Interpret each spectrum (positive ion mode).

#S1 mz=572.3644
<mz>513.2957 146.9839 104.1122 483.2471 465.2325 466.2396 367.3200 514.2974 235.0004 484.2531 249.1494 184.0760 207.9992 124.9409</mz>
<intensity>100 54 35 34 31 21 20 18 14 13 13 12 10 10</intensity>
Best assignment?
Composition C28H56NNaO7P+; not identified further. Eluted at 7.4 min.

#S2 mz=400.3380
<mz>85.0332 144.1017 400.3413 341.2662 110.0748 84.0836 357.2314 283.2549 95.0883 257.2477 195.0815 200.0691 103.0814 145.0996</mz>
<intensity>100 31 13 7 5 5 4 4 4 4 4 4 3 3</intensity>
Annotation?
Best ion formula, uncertain: C23H46NO4+. Much of the strong signal is not assigned to this ion. Eluted at 7.4 min.

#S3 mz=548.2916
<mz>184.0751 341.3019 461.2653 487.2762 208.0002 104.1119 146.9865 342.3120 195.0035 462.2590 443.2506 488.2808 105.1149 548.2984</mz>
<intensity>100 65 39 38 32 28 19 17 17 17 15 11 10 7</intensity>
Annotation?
Composition C24H48NNaO9P+; not identified further. Eluted at 7.5 min.

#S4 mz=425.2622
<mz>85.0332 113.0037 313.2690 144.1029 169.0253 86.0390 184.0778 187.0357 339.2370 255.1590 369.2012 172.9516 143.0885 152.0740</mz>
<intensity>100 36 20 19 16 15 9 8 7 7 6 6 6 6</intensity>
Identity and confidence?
Best ion formula, uncertain: C20H42O7P+. A better scan would help confirm this. Much of the strong signal is not assigned to this ion. Eluted at 7.7 min.

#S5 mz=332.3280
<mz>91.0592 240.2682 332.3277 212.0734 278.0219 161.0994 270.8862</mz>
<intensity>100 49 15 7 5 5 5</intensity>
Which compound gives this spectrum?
Tentatively Benzyl-dimethyl-tetradecylammonium, CCCCCCCCCCCCCC[N+](C)(C)Cc1ccccc1 or a related isomer (C23H42N, [M]+). Much of the strong signal is not assigned to this ion. Eluted at 7.7 min.

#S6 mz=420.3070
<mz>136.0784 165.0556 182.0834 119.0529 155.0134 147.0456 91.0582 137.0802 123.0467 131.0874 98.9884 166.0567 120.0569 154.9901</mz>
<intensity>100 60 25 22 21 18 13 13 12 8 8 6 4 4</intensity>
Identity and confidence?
Best ion formula, uncertain: C25H42NO4+. A better scan would help confirm this. Much of the strong signal is not assigned to this ion. Eluted at 7.8 min.

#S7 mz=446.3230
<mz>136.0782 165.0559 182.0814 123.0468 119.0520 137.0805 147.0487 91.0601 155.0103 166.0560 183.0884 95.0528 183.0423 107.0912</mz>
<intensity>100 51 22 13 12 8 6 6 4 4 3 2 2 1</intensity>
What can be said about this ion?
Composition C27H44NO4+; not identified further. A better scan would help confirm this. Much of the strong signal is not assigned to this ion. Eluted at 8.0 min.

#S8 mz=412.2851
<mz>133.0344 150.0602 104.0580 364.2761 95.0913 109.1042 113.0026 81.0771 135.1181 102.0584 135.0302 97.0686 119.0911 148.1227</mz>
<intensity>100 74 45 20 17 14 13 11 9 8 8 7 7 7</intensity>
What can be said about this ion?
Best ion formula, uncertain: C23H42NO3S+. Much of the strong signal is not assigned to this ion. Eluted at 8.0 min.

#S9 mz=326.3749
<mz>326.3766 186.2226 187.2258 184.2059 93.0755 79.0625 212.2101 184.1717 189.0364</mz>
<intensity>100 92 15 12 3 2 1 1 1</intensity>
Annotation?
Tentative formulas, best first: C22H48N+ (score 0.36, explains 41%). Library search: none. Eluted at 8.1 min.

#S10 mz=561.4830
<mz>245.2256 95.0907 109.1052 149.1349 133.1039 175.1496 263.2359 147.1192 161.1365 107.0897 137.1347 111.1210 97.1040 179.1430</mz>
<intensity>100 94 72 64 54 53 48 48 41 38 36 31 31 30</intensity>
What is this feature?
Composition C36H65O4+; not identified further. A better scan would help confirm this. Much of the strong signal is not assigned to this ion. Eluted at 8.4 min.

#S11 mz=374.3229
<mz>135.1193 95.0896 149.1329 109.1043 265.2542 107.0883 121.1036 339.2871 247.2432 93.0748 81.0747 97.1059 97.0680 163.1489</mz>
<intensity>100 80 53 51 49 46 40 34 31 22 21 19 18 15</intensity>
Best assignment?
Composition C21H44NO4+; not identified further. Much of the strong signal is not assigned to this ion. Eluted at 8.4 min.

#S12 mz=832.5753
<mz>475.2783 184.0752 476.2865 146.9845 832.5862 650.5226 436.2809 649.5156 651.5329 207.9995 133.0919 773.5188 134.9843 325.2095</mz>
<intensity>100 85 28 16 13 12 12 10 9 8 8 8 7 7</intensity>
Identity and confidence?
Composition C48H83NO8P+; not identified further. A better scan would help confirm this. Eluted at 8.5 min.

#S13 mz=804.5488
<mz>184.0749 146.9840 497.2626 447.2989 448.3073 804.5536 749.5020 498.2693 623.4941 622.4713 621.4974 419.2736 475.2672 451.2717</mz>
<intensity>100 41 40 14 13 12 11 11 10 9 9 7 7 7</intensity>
<assignment>"C5H15NO4P+" "C4H4O4P+" "" "" "C26H42NO5+" "C46H79NO8P+ precursor" "C42H72NO8P+•" "" "C40H65NO4+•" "" "" "C25H40O3P+" "" ""</assignment>
Identity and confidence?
Likely formula C46H78NO8P ([M+H]+, ion C46H79NO8P+). A better scan would help confirm this. Estimated probability 0.85. Eluted at 8.6 min.

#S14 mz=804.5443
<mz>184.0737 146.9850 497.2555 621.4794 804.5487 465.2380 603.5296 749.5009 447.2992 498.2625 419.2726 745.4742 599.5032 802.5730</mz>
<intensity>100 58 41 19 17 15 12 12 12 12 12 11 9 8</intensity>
<assignment>"C5H15NO4P+" "C4H4O4P+" "C25H40NO7P+•" "C40H63NO4+•" "C46H79NO8P+ precursor" "" "" "C42H72NO8P+•" "C26H41NO5+•" "C25H41NO7P+" "C25H40O3P+" "" "" ""</assignment>
What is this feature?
Likely the lipid PC 38:7 (C46H78NO8P, [M+H]+). Estimated probability 0.76. Eluted at 8.6 min.

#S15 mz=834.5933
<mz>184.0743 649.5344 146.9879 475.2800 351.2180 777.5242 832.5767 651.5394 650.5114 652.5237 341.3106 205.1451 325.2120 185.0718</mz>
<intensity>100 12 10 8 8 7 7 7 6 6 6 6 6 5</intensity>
<assignment>"C5H15NO4P+" "C40H74O4P+" "" "" "C20H31O5+" "" "" "C43H71O4+" "" "" "" "C10H21O4+" "" ""</assignment>
Annotation?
Likely formula C48H84NO8P ([M+H]+, ion C48H85NO8P+). Estimated probability 0.87. Eluted at 8.7 min.

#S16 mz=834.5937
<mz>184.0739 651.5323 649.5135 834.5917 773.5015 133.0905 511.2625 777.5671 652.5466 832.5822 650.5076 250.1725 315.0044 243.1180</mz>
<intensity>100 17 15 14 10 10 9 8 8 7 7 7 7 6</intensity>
<assignment>"C5H15NO4P+" "" "" "" "" "" "" "" "" "" "" "" "" "C19H15+"</assignment>
What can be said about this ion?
Likely formula C48H84NO8P ([M+H]+, ion C48H85NO8P+). Estimated probability 0.82. Eluted at 8.7 min.

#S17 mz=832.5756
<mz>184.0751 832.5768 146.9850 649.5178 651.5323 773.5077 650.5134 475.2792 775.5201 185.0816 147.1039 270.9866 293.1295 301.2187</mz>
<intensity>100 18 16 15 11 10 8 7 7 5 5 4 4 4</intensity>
<assignment>"C5H15NO4P+" "" "C4H4O4P+" "C36H74O7P+" "" "" "C35H73NO7P+" "" "" "C9H13O4+" "" "" "" ""</assignment>
What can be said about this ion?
Tentatively the lipid PC 40:7 (C48H82NO8P, [M+H]+). Estimated probability 0.55. Eluted at 8.7 min.

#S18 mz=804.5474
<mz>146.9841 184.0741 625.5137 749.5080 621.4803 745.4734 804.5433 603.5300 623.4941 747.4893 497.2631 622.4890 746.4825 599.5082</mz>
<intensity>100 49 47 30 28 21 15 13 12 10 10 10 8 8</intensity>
<assignment>"C4H4O4P+" "C5H15NO4P+" "" "" "" "" "" "" "C40H65NO4+•" "" "" "" "" ""</assignment>
What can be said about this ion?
Likely formula C46H78NO8P ([M+H]+, ion C46H79NO8P+). A better scan would help confirm this. Estimated probability 0.90. Eluted at 8.9 min.

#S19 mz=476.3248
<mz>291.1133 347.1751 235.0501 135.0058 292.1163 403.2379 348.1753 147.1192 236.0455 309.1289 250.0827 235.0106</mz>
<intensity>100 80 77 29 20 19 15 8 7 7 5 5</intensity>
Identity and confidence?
Composition C28H47NO3P+; not identified further. A better scan would help confirm this. Eluted at 9.7 min.

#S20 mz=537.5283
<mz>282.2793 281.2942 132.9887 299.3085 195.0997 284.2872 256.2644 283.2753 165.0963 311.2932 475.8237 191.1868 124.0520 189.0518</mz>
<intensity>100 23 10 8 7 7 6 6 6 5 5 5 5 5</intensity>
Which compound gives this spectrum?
Best ion formula, uncertain: C34H69N2O2+. A better scan would help confirm this. Eluted at 10.1 min.

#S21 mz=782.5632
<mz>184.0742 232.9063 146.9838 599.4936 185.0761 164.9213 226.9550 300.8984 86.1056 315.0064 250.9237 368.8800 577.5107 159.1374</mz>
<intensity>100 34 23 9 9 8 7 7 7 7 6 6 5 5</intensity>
<assignment>"C5H15NO4P+" "" "" "" "" "" "" "" "" "" "" "" "" ""</assignment>
Which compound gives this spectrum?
Likely the lipid PC 36:4 (C44H80NO8P, [M+H]+). Estimated probability 0.76. Eluted at 10.3 min.

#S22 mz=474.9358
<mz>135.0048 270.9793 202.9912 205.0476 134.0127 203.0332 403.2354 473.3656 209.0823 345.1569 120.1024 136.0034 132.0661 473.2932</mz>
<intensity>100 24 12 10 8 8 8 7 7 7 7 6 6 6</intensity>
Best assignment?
Small ions: 132.0661 C5H10NO3+, 120.1024 C5H14NO2+. Formula: undetermined. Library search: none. Eluted at 11.7 min.

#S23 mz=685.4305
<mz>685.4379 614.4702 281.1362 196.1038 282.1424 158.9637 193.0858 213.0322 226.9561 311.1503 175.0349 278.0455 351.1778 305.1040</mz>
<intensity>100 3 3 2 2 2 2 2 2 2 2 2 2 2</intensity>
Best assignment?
Composition C42H63NaO4P+; not identified further. This ion alone may not settle the call. Eluted at 11.9 min.

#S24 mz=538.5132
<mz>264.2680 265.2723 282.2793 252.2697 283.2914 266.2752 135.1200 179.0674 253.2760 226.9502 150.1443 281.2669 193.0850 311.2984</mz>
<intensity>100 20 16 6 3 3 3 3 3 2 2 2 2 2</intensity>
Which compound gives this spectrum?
Composition C34H68NO3+; not identified further. A better scan would help confirm this. Eluted at 12.0 min.

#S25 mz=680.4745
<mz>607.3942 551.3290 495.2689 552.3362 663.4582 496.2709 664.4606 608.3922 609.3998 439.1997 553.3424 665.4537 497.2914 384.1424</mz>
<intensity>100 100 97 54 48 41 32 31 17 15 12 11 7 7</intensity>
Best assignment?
[M+NH4]+ of C42H63O4P, probably Tris(2,4-di-tert-butylphenyl)phosphate, CC(C)(C)c1ccc(OP(=O)(Oc2ccc(C(C)(C)C)cc2C(C)(C)C)Oc2ccc(C(C)(C)C)cc2C(C)(C)C)c(C(C)(C)C)c1. Eluted at 12.0 min.

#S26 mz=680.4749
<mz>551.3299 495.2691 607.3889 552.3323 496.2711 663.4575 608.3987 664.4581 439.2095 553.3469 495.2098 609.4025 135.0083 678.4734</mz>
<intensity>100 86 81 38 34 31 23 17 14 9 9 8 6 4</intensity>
<assignment>"C34H48O4P+" "C30H40O4P+" "" "" "" "C42H64O4P+ (NH3 lost)" "" "" "" "C34H50O4P+" "" "" "" ""</assignment>
Best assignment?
[M+NH4]+ of C42H63O4P, probably Tris(2,4-di-tert-butylphenyl)phosphate, CC(C)(C)c1ccc(OP(=O)(Oc2ccc(C(C)(C)C)cc2C(C)(C)C)Oc2ccc(C(C)(C)C)cc2C(C)(C)C)c(C(C)(C)C)c1. Estimated probability 0.79. Eluted at 12.0 min.
Possible structures for C42H63O4P [M+NH4]+ (probability): Tris(2,4-di-tert-butylphenyl)phosphate, CC(C)(C)c1ccc(OP(=O)(Oc2ccc(C(C)(C)C)cc2C(C)(C)C)Oc2ccc(C(C)(C)C)cc2C(C)(C)C)c(C(C)(C)C)c1 0.79; something else 0.21

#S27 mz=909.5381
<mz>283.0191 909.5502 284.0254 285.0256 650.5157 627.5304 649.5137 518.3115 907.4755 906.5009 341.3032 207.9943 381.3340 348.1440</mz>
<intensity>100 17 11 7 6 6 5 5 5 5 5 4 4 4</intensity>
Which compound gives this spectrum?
Best ion formula, uncertain: C47H83NaO13P+. Eluted at 13.2 min.

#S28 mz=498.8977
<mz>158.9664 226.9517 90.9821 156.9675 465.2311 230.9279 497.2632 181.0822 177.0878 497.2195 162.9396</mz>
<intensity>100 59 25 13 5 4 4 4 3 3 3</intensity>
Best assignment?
Reads as salt cluster ion (C7H3O10F6Na6+). Estimated probability 0.96. Eluted at 13.3 min.

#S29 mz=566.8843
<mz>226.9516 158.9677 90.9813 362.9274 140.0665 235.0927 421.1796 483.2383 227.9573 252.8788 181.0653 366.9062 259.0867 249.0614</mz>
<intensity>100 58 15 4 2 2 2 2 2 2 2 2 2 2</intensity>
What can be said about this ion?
Likely inorganic or metal-containing ion. Estimated probability 0.80. Eluted at 13.3 min.

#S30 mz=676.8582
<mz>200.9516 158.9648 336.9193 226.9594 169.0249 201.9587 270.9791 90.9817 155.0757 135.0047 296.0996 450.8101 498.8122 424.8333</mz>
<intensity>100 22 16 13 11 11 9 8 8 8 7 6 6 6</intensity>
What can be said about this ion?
Likely inorganic or metal-containing ion. A better scan would help confirm this. Estimated probability 0.78. Eluted at 13.3 min.

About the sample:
Species: Mus musculus
Instrument: maXis 4G
Material: ileum
Extract: methanol-water (7:3)
Treatment: PLT bile acid gavage
Study: Bile acids gavage experiment
Tags: bile acids, mice
Accession: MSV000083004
